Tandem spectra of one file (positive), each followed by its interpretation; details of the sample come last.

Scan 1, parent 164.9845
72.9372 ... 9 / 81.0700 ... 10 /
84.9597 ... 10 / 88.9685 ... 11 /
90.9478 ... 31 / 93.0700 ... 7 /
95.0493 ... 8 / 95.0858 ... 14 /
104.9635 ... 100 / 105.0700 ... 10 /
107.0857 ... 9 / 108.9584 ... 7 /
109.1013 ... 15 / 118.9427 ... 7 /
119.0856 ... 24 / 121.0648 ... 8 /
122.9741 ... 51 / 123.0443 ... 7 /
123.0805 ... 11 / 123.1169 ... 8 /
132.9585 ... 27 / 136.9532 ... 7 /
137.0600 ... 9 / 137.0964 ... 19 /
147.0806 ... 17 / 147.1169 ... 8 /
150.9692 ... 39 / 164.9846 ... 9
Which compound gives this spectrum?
Reads as iron adduct ion (FeC3H9O4+). RT = 2.2 min

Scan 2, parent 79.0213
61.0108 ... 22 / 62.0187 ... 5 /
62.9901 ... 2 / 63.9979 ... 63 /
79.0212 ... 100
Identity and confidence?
Dimethyl sulfoxide, C[S+](C)[O-]; C2H6OS, [M+H]+. No standard was run. RT = 2.2 min.
Structure candidates for C2H6OS [M+H]+, most likely first: Dimethyl sulfoxide, C[S+](C)[O-] 0.90 | something else 0.10
Peak assignments: 61.0108 C2H5S+ (H2O lost) | 79.0212 C2H7OS+ precursor

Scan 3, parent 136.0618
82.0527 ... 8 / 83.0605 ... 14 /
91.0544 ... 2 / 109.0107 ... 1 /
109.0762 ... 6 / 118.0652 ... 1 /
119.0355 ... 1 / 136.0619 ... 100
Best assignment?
The ion is C5H6N5+. RT = 2.2 min

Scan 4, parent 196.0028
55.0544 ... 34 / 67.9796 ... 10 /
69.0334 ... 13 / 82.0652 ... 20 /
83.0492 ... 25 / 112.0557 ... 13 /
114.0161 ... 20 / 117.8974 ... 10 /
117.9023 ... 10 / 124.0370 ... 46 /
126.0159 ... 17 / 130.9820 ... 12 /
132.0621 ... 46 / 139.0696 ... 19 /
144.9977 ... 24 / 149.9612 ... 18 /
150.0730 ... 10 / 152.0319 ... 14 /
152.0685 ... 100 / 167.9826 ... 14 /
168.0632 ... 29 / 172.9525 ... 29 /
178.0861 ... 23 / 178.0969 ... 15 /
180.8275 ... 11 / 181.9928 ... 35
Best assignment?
Reads as iron adduct ion (FeC4H12O5+). This scan alone may not settle the call. RT = 2.2 min

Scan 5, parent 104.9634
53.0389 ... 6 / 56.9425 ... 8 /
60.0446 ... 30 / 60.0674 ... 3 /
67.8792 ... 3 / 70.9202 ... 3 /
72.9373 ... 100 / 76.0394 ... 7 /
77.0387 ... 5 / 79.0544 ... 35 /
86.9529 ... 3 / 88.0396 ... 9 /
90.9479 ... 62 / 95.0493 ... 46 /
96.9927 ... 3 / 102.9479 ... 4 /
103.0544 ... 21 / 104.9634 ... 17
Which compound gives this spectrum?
Reads as iron adduct ion (FeCH5O2+). RT = 2.2 min

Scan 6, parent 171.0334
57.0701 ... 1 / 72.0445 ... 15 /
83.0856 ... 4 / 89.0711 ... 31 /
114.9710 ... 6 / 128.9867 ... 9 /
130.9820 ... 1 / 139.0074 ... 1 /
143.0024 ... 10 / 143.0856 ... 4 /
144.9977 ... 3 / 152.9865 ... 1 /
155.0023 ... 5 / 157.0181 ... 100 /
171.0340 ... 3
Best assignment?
Reads as calcium adduct ion (CaC7H10NNa+). RT = 2.2 min

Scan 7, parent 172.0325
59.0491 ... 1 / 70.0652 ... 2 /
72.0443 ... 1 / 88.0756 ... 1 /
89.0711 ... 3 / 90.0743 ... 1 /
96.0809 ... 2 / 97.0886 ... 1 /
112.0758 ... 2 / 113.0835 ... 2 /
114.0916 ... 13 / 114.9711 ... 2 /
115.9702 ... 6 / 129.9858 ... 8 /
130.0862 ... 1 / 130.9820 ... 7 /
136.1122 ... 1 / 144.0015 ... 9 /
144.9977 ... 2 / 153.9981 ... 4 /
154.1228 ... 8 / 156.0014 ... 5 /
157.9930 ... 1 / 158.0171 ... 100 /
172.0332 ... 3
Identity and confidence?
Reads as metal adduct ion. RT = 2.2 min

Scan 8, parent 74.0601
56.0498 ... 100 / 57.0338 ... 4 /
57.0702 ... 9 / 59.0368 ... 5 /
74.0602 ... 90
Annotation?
Likely formula C3H7NO ([M+H]+, ion C3H8NO+). RT = 2.3 min.
Structure candidates for C3H7NO [M+H]+, most likely first: Aminoacetone, CC(=O)CN 0.51 | something else 0.49
Peak assignments: 56.0498 C3H6N+ (H2O lost) | 74.0602 C3H8NO+ precursor

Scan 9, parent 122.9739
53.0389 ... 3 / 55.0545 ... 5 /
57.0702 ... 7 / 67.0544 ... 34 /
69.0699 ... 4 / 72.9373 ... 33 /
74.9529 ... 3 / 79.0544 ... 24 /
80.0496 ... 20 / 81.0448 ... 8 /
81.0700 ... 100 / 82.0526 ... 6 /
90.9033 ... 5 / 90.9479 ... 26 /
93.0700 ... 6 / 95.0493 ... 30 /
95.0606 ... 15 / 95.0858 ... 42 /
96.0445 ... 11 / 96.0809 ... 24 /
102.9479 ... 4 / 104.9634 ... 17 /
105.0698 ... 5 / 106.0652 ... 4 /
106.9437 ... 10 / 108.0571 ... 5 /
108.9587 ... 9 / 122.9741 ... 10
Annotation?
Precursor loses H2O to 104.9634, CH4O to 90.9479. RT = 2.3 min

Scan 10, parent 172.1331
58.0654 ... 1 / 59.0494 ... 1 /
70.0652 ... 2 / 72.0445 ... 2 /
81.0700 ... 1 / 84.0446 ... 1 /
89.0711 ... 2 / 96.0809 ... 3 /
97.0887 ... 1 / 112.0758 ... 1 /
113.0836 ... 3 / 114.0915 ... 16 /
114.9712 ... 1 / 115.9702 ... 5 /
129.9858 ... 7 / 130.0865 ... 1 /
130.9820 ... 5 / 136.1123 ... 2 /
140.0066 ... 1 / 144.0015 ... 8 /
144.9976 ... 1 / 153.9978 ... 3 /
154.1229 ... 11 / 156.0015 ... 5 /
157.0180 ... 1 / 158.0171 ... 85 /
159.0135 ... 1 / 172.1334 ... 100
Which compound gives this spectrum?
The ion is C9H18NO2+. RT = 2.3 min

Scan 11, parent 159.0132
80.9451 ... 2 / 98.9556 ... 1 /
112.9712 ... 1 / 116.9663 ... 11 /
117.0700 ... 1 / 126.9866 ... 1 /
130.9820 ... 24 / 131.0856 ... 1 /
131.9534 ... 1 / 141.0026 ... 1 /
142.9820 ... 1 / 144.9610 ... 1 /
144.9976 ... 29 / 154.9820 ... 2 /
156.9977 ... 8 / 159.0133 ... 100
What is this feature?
Precursor loses C2H4 to 130.9820, C3H6 to 116.9663. RT = 2.3 min

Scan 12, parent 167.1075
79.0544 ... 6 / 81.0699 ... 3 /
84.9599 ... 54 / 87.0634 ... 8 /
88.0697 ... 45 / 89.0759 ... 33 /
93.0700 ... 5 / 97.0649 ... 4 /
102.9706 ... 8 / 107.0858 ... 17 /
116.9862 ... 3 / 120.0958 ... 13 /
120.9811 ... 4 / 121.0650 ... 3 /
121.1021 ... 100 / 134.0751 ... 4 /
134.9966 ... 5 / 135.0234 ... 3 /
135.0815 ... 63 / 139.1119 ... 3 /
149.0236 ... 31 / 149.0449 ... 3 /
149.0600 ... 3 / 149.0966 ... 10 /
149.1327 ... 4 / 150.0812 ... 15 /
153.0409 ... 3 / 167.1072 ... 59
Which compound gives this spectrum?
Likely formula C10H14O2 ([M+H]+, ion C10H15O2+). RT = 2.3 min

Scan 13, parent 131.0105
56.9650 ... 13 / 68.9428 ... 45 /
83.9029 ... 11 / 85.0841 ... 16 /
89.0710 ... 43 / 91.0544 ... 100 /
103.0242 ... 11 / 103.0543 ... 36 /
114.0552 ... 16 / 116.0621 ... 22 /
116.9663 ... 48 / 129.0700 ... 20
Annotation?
No confident match or formula. RT = 2.3 min

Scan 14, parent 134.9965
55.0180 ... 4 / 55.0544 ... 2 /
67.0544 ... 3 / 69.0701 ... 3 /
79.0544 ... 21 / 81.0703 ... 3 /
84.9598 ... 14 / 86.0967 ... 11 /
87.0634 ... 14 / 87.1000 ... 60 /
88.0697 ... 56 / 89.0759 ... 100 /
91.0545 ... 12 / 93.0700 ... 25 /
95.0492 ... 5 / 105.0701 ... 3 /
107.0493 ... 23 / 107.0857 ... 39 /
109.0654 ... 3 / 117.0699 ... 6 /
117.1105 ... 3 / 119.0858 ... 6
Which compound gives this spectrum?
Unassigned. RT = 2.3 min

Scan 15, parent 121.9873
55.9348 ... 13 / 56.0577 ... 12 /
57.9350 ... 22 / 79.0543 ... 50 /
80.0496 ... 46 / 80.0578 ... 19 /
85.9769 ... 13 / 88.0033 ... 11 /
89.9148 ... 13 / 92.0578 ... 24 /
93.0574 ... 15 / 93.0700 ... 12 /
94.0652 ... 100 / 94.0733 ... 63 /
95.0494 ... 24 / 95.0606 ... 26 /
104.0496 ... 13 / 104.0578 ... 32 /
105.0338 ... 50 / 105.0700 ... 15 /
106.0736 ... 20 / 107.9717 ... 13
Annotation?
Unassigned. RT = 2.3 min

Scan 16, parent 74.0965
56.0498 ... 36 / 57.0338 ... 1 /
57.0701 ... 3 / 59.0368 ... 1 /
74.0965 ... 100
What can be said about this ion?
Best ion formula, uncertain: C4H12N+. May be an in-source fragment. RT = 2.3 min

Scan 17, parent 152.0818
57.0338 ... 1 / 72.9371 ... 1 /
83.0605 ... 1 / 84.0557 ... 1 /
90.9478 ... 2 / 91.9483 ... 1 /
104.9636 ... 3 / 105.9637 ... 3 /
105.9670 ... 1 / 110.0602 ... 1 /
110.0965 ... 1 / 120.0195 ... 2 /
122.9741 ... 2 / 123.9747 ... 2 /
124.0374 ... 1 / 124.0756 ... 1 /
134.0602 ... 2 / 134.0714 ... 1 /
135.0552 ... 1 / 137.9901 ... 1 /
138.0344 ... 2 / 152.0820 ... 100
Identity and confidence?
Best ion formula, uncertain: C7H10N3O+. RT = 2.3 min

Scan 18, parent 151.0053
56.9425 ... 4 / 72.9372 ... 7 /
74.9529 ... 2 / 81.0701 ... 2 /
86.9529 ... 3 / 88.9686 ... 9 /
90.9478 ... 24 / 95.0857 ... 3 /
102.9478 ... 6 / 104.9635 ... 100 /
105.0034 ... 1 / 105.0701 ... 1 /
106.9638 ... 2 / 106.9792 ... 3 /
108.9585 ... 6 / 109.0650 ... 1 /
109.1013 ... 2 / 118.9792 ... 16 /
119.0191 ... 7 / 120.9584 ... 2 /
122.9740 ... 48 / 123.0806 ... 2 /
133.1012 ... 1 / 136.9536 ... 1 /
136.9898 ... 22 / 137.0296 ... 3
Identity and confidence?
Reads as inorganic or metal-containing ion. RT = 2.3 min

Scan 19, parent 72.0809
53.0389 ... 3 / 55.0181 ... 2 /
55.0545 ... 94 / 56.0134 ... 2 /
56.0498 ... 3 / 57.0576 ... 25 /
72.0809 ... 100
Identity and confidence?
The ion is C4H10N+. RT = 2.4 min.
Peak assignments: 55.0545 C4H7+ (NH3 lost) | 72.0809 C4H10N+ precursor

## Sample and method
Instrument: Q Exactive HF
Method: LC-HRMS Q Exactive HF, positive mode
Extract: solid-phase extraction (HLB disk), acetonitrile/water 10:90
Material: river surface water
Setting: river, Luxembourg monitoring
Dataset: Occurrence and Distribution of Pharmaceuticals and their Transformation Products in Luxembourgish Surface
